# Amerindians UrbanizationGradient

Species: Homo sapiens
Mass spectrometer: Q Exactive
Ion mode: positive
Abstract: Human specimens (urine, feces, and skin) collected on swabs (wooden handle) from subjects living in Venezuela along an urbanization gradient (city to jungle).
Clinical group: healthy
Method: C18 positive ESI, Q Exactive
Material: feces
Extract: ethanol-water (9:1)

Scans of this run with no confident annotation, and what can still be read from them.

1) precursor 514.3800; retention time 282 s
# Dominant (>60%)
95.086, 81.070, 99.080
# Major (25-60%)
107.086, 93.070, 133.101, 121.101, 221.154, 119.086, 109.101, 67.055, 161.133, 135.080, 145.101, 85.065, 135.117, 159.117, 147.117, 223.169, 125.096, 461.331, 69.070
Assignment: By mass alone: 161.133 C12H17+, 159.117 C12H15+, 147.117 C11H15+, 145.101 C11H13+, 135.117 C10H15+, 135.080 C9H11O+, 133.101 C10H13+, 125.096 C8H13O+, 121.101 C9H13+, 119.086 C9H11+, 109.101 C8H13+, 107.086 C8H11+, 99.080 C6H11O+, 95.086 C7H11+, 93.070 C7H9+, 85.065 C5H9O+, 81.070 C6H9+, 69.070 C5H9+, 67.055 C5H7+. Tentative formulas, best first: C32H53NO2P+ (100% of fragment height).

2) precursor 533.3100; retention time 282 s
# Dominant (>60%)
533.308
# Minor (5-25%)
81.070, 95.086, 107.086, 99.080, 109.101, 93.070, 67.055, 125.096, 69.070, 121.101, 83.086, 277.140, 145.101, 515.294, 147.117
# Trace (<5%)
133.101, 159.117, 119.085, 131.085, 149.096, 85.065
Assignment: Likely formula C28H46O8 ([M+Na]+, ion C28H46NaO8+). This ion alone may not settle the call. Estimated probability 0.77.
Peak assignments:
- 67.055: C5H7+
- 69.070: C5H9+
- 81.070: C6H9+
- 83.086: C6H11+
- 85.065: C5H9O+
- 93.070: C7H9+
- 95.086: C7H11+
- 99.080: C6H11O+
- 107.086: C8H11+
- 109.101: C8H13+
- 119.085: C9H11+
- 121.101: C9H13+
- 125.096: C8H13O+
- 131.085: C10H11+
- 133.101: C10H13+
- 145.101: C11H13+
- 147.117: C11H15+
- 149.096: C10H13O+
- 159.117: C12H15+
- 277.140: C14H22NaO4+
- 533.308: C28H46NaO8+ precursor

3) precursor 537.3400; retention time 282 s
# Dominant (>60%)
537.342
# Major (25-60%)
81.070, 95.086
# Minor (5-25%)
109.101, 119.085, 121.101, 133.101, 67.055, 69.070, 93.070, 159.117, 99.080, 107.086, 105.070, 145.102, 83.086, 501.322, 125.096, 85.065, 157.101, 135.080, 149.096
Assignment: By mass alone: 159.117 C12H15+, 157.101 C12H13+, 149.096 C10H13O+, 145.102 C11H13+, 135.080 C9H11O+, 133.101 C10H13+, 125.096 C8H13O+, 121.101 C9H13+, 119.085 C9H11+, 109.101 C8H13+, 107.086 C8H11+, 105.070 C8H9+, 99.080 C6H11O+, 95.086 C7H11+, 93.070 C7H9+, 85.065 C5H9O+, 83.086 C6H11+, 81.070 C6H9+, 69.070 C5H9+, 67.055 C5H7+. Tentative formulas, best first: C30H49O8+ (100% of fragment height).

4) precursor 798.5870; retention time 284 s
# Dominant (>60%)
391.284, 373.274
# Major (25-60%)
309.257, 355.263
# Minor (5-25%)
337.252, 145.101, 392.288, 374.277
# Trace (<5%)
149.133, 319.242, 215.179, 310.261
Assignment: Likely 12-Ketolithocholic acid, CC(CCC(=O)O)C1CCC2C3CCC4CC(O)CCC4(C)C3CC(=O)C12C or a close isomer (C24H38O4, [2M+NH4]+). This ion alone may not settle the call. Estimated probability 0.77.
Peak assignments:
- 145.101: C11H13+
- 149.133: C11H17+
- 215.179: C16H23+
- 309.257: C23H33+
- 319.242: C24H31+
- 337.252: C24H33O+
- 355.263: C24H35O2+
- 373.274: C24H37O3+
- 391.284: C24H39O4+

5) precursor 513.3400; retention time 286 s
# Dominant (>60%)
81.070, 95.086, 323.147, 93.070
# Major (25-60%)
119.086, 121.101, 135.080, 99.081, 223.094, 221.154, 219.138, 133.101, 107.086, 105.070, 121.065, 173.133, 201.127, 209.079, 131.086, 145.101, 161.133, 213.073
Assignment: By mass alone: 173.133 C13H17+, 161.133 C12H17+, 145.101 C11H13+, 135.080 C9H11O+, 133.101 C10H13+, 131.086 C10H11+, 121.101 C9H13+, 121.065 C8H9O+, 119.086 C9H11+, 107.086 C8H11+, 105.070 C8H9+, 99.081 C6H11O+, 95.086 C7H11+, 93.070 C7H9+, 81.070 C6H9+. Tentative formulas, best first: C26H50NaO8+ (94% of fragment height).

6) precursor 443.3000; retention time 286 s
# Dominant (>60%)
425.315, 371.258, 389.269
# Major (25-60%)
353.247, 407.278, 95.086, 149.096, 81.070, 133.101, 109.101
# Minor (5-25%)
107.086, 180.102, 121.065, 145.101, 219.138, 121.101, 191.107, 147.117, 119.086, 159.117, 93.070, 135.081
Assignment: Best ion formula, uncertain: C24H43O7+. This ion alone may not settle the call. Estimated probability 0.56.
Peak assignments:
- 81.070: C6H9+
- 93.070: C7H9+
- 95.086: C7H11+
- 107.086: C8H11+
- 109.101: C8H13+
- 119.086: C9H11+
- 121.065: C8H9O+
- 121.101: C9H13+
- 133.101: C10H13+
- 135.081: C9H11O+
- 145.101: C11H13+
- 147.117: C11H15+
- 149.096: C10H13O+
- 159.117: C12H15+
- 191.107: C12H15O2+
- 219.138: C14H19O2+
- 353.247: C24H33O2+
- 371.258: C24H35O3+
- 389.269: C24H37O4+
- 407.278: C24H39O5+

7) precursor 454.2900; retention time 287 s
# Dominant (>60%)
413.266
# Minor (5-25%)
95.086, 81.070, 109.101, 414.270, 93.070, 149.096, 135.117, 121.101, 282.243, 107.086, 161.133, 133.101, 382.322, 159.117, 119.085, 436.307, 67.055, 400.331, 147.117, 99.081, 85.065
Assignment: By mass alone: 161.133 C12H17+, 159.117 C12H15+, 149.096 C10H13O+, 147.117 C11H15+, 135.117 C10H15+, 133.101 C10H13+, 121.101 C9H13+, 119.085 C9H11+, 109.101 C8H13+, 107.086 C8H11+, 99.081 C6H11O+, 95.086 C7H11+, 93.070 C7H9+, 85.065 C5H9O+, 81.070 C6H9+, 67.055 C5H7+. Tentative formulas, best first: C23H40N3O6+ (83% of fragment height).

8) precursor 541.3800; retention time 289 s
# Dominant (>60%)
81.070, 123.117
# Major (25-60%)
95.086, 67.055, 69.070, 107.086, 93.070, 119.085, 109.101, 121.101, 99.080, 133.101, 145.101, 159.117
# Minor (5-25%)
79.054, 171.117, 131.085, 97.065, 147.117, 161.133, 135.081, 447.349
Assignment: By mass alone: 171.117 C13H15+, 161.133 C12H17+, 159.117 C12H15+, 147.117 C11H15+, 145.101 C11H13+, 135.081 C9H11O+, 133.101 C10H13+, 131.085 C10H11+, 123.117 C9H15+, 121.101 C9H13+, 119.085 C9H11+, 109.101 C8H13+, 107.086 C8H11+, 99.080 C6H11O+, 97.065 C6H9O+, 95.086 C7H11+, 93.070 C7H9+, 81.070 C6H9+, 79.054 C6H7+, 69.070 C5H9+, 67.055 C5H7+. Tentative formulas, best first: C34H54O3P+ (100% of fragment height).
